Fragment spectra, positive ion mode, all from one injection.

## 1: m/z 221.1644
135.091=100[C8H11N2+ (loss of C5H10O)] 165.101=25[C9H13N2O+ (loss of C4H8)] 147.093=24 191.153=23[C12H19N2+ (loss of CH2O)] 221.166=22[precursor]
119.073=13[C8H9N+•] 136.094=13 203.078=12 146.082=11 159.092=11[C10H11N2+ (loss of C3H10O)]
132.067=10 118.063=9 160.096=9 134.081=8 134.062=7
121.071=6 187.118=6 161.077=6
Annotation: C13H21N2O+; most likely C13H20N2O as [M+H]+. No structure assigned. (p = 0.80). It comes off at 102 s.

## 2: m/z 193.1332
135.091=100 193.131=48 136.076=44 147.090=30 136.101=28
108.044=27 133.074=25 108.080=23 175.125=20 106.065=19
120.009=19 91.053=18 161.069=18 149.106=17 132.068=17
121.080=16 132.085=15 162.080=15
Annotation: C11H17N2O+; most likely C11H16N2O as [M+H]+. No structure assigned. It comes off at 106 s.

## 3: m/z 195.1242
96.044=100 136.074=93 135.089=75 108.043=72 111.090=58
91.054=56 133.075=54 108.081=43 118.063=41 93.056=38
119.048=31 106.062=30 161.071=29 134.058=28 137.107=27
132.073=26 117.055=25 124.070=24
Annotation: Low-mass fragments fit 137.107 C8H13N2+, 133.075 C8H9N2+, 108.081 C7H10N+. It comes off at 107 s.

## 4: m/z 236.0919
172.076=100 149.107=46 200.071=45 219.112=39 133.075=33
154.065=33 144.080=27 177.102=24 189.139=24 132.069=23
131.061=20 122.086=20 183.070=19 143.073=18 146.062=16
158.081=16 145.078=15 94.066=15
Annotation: The ion is C12H14NO4+. It comes off at 109 s.

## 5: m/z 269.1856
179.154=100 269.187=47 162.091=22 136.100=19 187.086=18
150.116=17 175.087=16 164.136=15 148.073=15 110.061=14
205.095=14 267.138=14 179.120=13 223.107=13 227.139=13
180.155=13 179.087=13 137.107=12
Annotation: Losses from the precursor: C3H6 to 227.139. Low-mass fragments fit 137.107 C8H13N2+, 110.061 C6H8NO+. Candidate ion formulas, none certain: C14H25N2O3+ (score 0.15, explains 44%). It comes off at 109 s.

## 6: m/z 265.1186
136.076=100[C8H10NO+] 203.081=39[C11H11N2O2+ (loss of C2H6O2)] 175.086=36[C10H11N2O+ (loss of C3H6O3)] 148.101=23 249.084=22
265.119=20[precursor] 130.048=19 231.077=18[C12H11N2O3+ (loss of CH6O)] 137.071=17[C7H9N2O+] 173.106=17[C11H13N2+ (loss of C2H4O4)]
160.074=17 147.091=16[C9H11N2+] 95.061=16[C5H7N2+] 189.106=16 219.110=14
130.064=14[C9H8N+] 108.080=14[C7H10N+] 221.096=13
Annotation: C13H17N2O4+; most likely C13H16N2O4 as [M+H]+. No structure assigned. (p = 0.83). It comes off at 111 s.

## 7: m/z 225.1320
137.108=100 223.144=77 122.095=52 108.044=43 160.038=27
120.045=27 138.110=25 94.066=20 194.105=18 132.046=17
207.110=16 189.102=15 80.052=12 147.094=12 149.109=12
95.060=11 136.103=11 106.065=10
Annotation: No confident match or formula. It comes off at 111 s.

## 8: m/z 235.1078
111.044=100[C6H7O2+] 83.047=21 172.074=20 173.070=16[C10H9N2O+ (loss of C2H6O2)] 110.060=16[C6H8NO+]
173.102=14 171.095=14 201.103=13 107.057=12 119.070=12[C5H11O3+]
112.047=12 135.091=12[C8H11N2+] 145.076=12[C9H9N2+ (loss of C3H6O3)] 108.047=11 84.050=11
149.074=10 144.080=10[C10H10N+ (loss of C2H5NO3)] 147.076=10[C5H11N2O3+ (loss of C7H4)]
Annotation: C12H15N2O3+; most likely C12H14N2O3 as [M+H]+. No structure assigned. (p = 0.82). It comes off at 112 s.

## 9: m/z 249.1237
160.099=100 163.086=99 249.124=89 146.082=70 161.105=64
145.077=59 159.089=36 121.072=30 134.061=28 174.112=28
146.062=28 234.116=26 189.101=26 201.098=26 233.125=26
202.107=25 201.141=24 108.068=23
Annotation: Tentative composition C13H17N2O3+. It comes off at 113 s.

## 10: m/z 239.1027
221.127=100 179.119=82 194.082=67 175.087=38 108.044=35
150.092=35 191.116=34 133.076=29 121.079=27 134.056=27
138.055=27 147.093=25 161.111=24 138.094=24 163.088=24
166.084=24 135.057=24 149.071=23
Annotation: Tentative composition C11H15N2O4+. It comes off at 114 s.

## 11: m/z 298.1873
149.107=100[C9H13N2+] 239.139=91[C12H19N2O3+ (loss of CH5N3)] 203.117=46[C12H15N2O+ (loss of CH9N3O2)] 221.129=34[C12H17N2O2+ (loss of CH7N3O)] 298.187=24[precursor]
161.107=20[C10H13N2+] 175.122=18[C11H15N2+] 208.156=13[C10H18N5+ (loss of C3H6O3)] 191.120=12 246.124=11
150.109=10 263.151=9[C13H19N4O2+ (loss of H2O + NH3)] 148.100=9 240.141=8 204.120=8
133.075=8[C8H9N2+] 177.102=7[C10H13N2O+] 281.162=7[C13H21N4O3+ (loss of NH3)]
Annotation: Tentative composition C13H24N5O3+. (p = 0.51). It comes off at 116 s.

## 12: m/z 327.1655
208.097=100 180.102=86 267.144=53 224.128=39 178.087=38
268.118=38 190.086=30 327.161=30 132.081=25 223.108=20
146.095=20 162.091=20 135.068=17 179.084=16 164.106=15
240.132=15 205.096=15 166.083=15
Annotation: Losses from the precursor: C2H4O2 to 267.144. Low-mass fragments fit 132.081 C9H10N+. Candidate ion formulas, none certain: C14H23N4O5+ (score 0.09, explains 92%). It comes off at 118 s.

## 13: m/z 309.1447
309.145=100[precursor] 291.132=50[C15H19N2O4+ (loss of H2O)] 172.100=45[C11H12N2+•] 255.112=36[C15H15N2O2+ (loss of 3 H2O)] 146.084=33[C9H10N2+•]
307.161=33 199.086=32[C12H11N2O+] 227.117=31[C14H15N2O+ (loss of CH6O4)] 201.102=30[C12H13N2O+] 249.120=27
219.154=25 202.089=24 203.119=24[C12H15N2O+] 273.121=24 147.090=24
187.087=24[C11H11N2O+] 163.086=23[C9H11N2O+] 173.108=23[C11H13N2+]
Annotation: C15H21N2O5+; most likely C15H20N2O5 as [M+H]+. No structure assigned. (p = 0.82). It comes off at 118 s.

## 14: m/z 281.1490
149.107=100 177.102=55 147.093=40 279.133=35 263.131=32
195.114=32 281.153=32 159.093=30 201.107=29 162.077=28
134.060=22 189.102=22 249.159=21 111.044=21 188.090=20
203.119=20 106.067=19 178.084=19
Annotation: Tentative composition C14H21N2O4+. The call may need more than this one scan. It comes off at 119 s.

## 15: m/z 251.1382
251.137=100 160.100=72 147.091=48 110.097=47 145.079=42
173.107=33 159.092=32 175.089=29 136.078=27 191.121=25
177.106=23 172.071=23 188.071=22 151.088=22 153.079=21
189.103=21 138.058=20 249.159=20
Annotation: C13H19N2O3+; most likely C13H18N2O3 as [M+H]+. No structure assigned. It comes off at 119 s.

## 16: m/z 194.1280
135.091=100[C8H11N2+ (loss of C2H5NO)] 177.102=31[C10H13N2O+ (loss of NH3)] 136.096=18 149.106=8 133.073=8
175.089=8 120.069=7 176.103=7 122.080=6 178.105=6
175.119=6 107.059=5[C6H7N2+ (loss of C4H9NO)] 109.079=5 194.132=5 118.063=5
147.088=5 139.087=4[C7H11N2O+ (loss of C3H5N)] 108.070=4
Annotation: C10H16N3O+; most likely C10H15N3O as [M+H]+. No structure assigned. (p = 0.85). It comes off at 120 s.
Ranked candidates for C10H15N3O [M+H]+: 23% Sabcomeline, CON=C(C#N)C1CN2CCC1CC2 | 77% not listed

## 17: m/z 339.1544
321.145=100[C16H21N2O5+ (loss of H2O)] 339.156=43[precursor] 231.113=37[C13H15N2O2+] 145.075=27[C9H9N2+] 322.150=20
337.136=14 337.168=14 143.062=12 187.088=11 230.106=10[C13H14N2O2+•]
235.108=10[C12H15N2O3+] 144.070=10 248.121=9 158.085=9 193.098=8[C10H13N2O2+]
217.095=7 247.108=7[C13H15N2O3+ (loss of C3H8O3)] 159.088=7
Annotation: Tentative composition C16H23N2O6+. This scan alone may not settle the call. (p = 0.67). It comes off at 128 s.
Ranked candidates for C16H22N2O6 [M+H]+: 13% CN(CC(O)C(O)C(O)C(O)CO)c1ccc2cccc(O)c2n1 | 87% not listed

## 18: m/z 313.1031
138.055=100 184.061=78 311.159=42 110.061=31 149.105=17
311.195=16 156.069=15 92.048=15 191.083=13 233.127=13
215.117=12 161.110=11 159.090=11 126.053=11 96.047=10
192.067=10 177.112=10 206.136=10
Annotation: Losses from the precursor: C5H7NO3 to 184.061. Low-mass fragments fit 110.061 C6H8NO+. It comes off at 129 s.

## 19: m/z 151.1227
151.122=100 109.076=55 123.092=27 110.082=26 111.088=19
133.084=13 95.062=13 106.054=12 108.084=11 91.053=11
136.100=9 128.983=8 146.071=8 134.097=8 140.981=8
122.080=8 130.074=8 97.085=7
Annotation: C9H15N2+; most likely C9H14N2 as [M+H]+. No structure assigned. It comes off at 130 s.

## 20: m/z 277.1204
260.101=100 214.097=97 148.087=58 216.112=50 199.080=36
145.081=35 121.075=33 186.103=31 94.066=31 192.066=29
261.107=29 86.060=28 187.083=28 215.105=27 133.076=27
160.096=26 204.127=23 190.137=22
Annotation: Low-mass fragments fit 94.066 C6H8N+, 86.060 C4H8NO+. It comes off at 138 s.

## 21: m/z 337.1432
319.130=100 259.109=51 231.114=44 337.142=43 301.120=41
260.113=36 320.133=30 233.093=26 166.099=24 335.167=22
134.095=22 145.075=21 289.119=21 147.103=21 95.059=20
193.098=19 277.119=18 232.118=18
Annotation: Losses from the precursor: 2 H2O to 301.120. It comes off at 138 s.

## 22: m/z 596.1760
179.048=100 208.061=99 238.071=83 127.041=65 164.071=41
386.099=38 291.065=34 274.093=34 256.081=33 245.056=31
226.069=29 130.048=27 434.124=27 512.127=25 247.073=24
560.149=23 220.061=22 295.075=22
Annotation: Losses from the precursor: C6H10O5 to 434.124. It comes off at 139 s.

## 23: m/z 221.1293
146.083=100[C9H10N2+•] 145.075=76[C9H9N2+ (loss of C3H8O2)] 203.119=68[C12H15N2O+ (loss of H2O)] 170.085=47 136.085=35
169.073=34 221.130=31[precursor] 159.092=29[C10H11N2+ (loss of C2H6O2)] 160.101=28 171.090=26
147.091=24[C9H11N2+ (loss of C3H6O2)] 185.107=23[C12H13N2+ (loss of 2 H2O)] 133.075=22[C8H9N2+ (loss of C4H8O2)] 131.059=17[C8H7N2+ (loss of C4H10O2)] 161.070=15[C9H9N2O+ (loss of C3H8O)]
204.121=15 148.063=14[C8H8N2O+•] 115.063=14
Annotation: Tentative composition C12H17N2O2+. (p = 0.79). It comes off at 140 s.

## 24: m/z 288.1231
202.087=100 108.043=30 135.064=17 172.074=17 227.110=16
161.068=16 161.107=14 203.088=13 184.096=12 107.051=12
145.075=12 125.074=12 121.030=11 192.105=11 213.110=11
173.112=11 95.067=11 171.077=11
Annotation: C16H18NO4+; most likely C16H17NO4 as [M+H]+. No structure assigned. It comes off at 141 s.

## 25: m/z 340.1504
193.098=100[C10H13N2O2+] 175.087=95[C10H11N2O+] 211.106=51[C10H15N2O3+] 340.150=44[precursor] 133.076=41[C8H9N2+]
111.043=29 147.091=22[C9H11N2+] 163.087=22[C9H11N2O+] 121.076=18[C7H9N2+] 148.095=16
95.049=15[C6H7O+] 322.139=13[C15H20N3O5+ (loss of H2O)] 127.037=13[C4H5N3O2+•] 178.049=13[C9H8NO3+] 188.069=12
94.040=12[C4H4N3+] 245.092=12[C13H13N2O3+ (loss of C2H9NO3)] 106.068=10
Annotation: C15H22N3O6+; most likely C15H21N3O6 as [M+H]+. No structure assigned. (p = 0.80). It comes off at 144 s.

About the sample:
Species: Solanum tuberosum
Instrument: maXis Impact
Flesh color: Red
Material: potato tuber
Strain: All Red
Method: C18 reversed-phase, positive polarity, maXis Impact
Treatment: Chips
Data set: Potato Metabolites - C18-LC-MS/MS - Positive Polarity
Keywords: Potato metabolites
